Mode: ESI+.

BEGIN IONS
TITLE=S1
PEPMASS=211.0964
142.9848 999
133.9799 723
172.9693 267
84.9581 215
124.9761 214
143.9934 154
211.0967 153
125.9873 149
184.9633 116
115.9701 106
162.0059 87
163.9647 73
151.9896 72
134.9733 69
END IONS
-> Reads as inorganic or metal-containing ion. Retention 2.5 min.

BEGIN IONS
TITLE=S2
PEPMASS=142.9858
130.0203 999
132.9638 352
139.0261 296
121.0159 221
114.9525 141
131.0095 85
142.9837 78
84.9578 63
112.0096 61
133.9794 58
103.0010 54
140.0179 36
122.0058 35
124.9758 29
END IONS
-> Neutral losses: C2H4 to 114.9525. Retention 3.0 min.

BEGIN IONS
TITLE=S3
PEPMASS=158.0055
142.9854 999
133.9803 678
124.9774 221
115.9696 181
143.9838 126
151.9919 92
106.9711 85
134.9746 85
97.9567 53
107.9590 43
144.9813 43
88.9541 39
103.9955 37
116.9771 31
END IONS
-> Reads as inorganic or metal-containing ion. Retention 1.6 min.

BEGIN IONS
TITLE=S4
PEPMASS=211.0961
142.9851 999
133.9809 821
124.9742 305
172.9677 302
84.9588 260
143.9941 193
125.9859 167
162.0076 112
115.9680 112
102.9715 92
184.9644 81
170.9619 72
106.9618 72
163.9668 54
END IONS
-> Reads as inorganic or metal-containing ion. Retention 3.5 min.

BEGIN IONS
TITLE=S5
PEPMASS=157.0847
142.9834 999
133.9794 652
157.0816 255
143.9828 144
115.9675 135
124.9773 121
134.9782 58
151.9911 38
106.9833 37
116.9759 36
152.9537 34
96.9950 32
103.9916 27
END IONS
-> Reads as inorganic or metal-containing ion. This scan alone may not settle the call. Retention 0.9 min.
